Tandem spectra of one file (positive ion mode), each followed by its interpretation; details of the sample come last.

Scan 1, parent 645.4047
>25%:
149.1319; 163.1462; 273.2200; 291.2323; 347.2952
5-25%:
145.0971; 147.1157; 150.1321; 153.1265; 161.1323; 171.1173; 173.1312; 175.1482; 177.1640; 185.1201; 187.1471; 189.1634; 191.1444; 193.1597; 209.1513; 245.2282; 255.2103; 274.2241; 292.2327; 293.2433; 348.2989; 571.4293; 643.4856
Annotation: Fragments with one fitting formula: 173.1312 C13H17+, 153.1265 C10H17O+, 147.1157 C11H15+. No confident formula. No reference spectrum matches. tR 421 s.

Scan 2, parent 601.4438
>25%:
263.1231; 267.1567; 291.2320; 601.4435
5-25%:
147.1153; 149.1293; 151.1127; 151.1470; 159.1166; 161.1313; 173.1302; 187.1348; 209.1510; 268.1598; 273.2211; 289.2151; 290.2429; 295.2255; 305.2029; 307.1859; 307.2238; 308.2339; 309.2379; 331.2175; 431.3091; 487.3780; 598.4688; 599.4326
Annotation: Fragments with one fitting formula: 161.1313 C12H17+, 151.1470 C11H19+. No confident formula. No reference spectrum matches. tR 413 s.

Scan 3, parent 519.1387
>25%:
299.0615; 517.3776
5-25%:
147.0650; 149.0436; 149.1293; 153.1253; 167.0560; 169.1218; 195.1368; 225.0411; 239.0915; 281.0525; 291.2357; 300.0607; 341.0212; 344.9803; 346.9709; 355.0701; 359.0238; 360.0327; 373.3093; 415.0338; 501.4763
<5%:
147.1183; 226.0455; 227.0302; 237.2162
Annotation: Fragments with one fitting formula: 169.1218 C10H17O2+, 149.0436 C5H9O5+. No confident formula. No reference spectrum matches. tR 392 s.

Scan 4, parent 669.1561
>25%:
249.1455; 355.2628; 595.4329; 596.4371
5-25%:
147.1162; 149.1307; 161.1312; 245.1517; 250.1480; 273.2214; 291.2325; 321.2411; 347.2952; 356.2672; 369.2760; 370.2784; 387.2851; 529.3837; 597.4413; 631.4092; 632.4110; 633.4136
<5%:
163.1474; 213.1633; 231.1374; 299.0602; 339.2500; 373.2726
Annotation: Reads as siloxane background ion. This scan alone may not settle the call. Confidence 0.93. tR 413 s.

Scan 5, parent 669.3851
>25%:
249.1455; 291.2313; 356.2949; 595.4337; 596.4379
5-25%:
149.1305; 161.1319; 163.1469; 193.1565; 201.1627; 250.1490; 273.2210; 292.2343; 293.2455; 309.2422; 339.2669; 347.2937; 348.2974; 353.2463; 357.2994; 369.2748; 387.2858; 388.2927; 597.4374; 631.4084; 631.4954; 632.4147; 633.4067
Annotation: Fragments with one fitting formula: 161.1319 C12H17+. No confident formula. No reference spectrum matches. tR 421 s.

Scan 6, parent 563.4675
>25%:
193.1576 [C13H21O+]; 291.2309; 529.3864; 561.3965; 561.4492
5-25%:
147.1165 [C11H15+]; 149.1308; 151.1114 [C10H15O+]; 161.1322 [C12H17+]; 163.1468; 175.1478 [C13H19+]; 194.1618; 221.1549; 235.1693; 237.2198 [C16H29O+]; 255.2110; 263.2368; 273.2196 [C19H29O+]; 292.2361; 293.2412; 389.2664; 530.3915
<5%:
145.0985; 177.1262 [C12H17O+]; 191.1404; 249.1827 [C16H25O2+]; 279.1559; 491.3727
Annotation: Likely formula C35H62O5 ([M+H]+, ion C35H63O5+). Confidence 0.87. tR 405 s.

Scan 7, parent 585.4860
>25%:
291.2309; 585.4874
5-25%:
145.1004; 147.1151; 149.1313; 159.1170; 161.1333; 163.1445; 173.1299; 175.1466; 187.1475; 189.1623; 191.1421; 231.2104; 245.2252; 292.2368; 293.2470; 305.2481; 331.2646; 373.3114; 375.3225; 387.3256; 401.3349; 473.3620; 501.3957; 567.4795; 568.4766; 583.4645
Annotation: Fragments with one fitting formula: 145.1004 C11H13+. No confident formula. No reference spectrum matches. tR 392 s.

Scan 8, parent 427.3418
>25%:
151.1113 [C10H15O+]; 169.1219 [C10H17O2+]; 187.1319 [C10H19O3+]; 205.1936 [C15H25+]; 223.2047 [C15H27O+]
5-25%:
149.1325; 150.1354; 152.1173; 153.1272 [C10H17O+]; 155.1055 [C9H15O2+]; 163.1454; 170.1231; 188.1394; 373.3066 [C25H41O2+ (3 H2O lost)]; 425.2096
<5%:
167.0587; 167.1409; 173.1179; 175.1463; 181.0832; 181.1562; 206.1980; 219.2107; 232.1698; 237.2234; 241.2127; 274.2162; 345.3119
Annotation: Best ion formula, uncertain: C25H47O5+. Confidence 0.60. tR 397 s.

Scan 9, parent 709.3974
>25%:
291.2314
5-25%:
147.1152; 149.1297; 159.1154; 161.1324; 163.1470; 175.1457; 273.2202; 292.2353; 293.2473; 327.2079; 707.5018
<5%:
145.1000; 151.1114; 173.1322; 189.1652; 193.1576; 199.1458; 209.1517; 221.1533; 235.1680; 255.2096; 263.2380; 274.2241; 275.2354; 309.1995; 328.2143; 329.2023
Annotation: Fragments with one fitting formula: 159.1154 C12H15+. No confident formula. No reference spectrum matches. tR 390 s.

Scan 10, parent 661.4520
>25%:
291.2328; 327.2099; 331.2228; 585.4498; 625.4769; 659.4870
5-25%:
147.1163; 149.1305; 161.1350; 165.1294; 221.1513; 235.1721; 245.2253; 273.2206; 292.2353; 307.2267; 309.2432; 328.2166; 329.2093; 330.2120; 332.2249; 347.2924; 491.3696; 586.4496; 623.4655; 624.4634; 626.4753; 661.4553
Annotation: Fragments with one fitting formula: 147.1163 C11H15+. No confident formula. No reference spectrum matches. tR 410 s.

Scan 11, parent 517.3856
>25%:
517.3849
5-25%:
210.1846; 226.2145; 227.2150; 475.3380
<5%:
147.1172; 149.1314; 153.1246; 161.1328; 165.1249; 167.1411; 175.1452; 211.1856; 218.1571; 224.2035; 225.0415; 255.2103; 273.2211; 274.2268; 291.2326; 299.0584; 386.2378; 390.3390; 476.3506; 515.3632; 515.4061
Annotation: Best ion formula, uncertain: C30H54NaO5+. This ion alone may not settle the call. tR 406 s.

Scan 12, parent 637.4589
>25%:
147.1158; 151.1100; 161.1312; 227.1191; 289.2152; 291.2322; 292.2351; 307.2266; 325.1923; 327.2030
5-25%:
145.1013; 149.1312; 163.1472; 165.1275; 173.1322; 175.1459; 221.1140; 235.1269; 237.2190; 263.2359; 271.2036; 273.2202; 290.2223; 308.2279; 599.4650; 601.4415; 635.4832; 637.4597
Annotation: Fragments with one fitting formula: 161.1312 C12H17+, 147.1158 C11H15+. No confident formula. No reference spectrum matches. tR 405 s.

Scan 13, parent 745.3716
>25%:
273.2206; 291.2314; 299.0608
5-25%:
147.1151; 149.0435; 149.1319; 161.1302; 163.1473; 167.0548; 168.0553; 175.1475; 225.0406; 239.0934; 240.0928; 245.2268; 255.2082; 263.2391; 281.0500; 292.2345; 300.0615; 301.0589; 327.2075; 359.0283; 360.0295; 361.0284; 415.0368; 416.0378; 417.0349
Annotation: Fragments with one fitting formula: 149.0435 C5H9O5+. No confident formula. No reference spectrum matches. tR 393 s.

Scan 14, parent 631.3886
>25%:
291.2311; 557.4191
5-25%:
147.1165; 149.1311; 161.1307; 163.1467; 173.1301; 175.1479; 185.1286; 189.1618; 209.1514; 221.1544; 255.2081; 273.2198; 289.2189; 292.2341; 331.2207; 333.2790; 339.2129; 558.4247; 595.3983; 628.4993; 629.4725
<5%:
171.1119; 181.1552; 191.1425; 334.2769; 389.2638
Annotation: Fragments with one fitting formula: 147.1165 C11H15+. No confident formula. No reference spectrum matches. tR 405 s.

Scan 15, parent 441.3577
>25%:
151.1110 [C10H15O+]; 169.1217 [C10H17O2+]; 187.1321 [C10H19O3+]; 219.2096 [C16H27+]; 237.2221
5-25%:
149.1311; 153.1274 [C10H17O+]; 163.1477; 170.1249; 181.1592; 220.2152; 238.2240; 255.2319; 387.3252
<5%:
147.1176; 149.0973; 152.1132; 167.0552; 167.1414 [C11H19O+]; 177.1632 [C13H21+]; 188.1358; 195.1732; 359.3337; 369.3155; 377.3415; 388.3315; 405.3343 [C26H45O3+ (2 H2O lost)]; 406.3335
Annotation: Likely formula C26H48O5 ([M+H]+, ion C26H49O5+). Confidence 0.82. tR 411 s.

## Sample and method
Acquired on: maXis
Preparation in this study: Chemically synthesized acyl ester mixtures; LC-MS/MS on Bruker maXis HD Q-ToF, Kinetex polar C18 column, water/acetonitrile with 0.1% formic acid gradient, positive mode.
Sample: method: LC-MS/MS, maXis Q-ToF, positive mode; run type: standard; material: synthetic acyl ester mixture with fatty acid C19:2
Data set: Synthetic mixtures of acyl esters
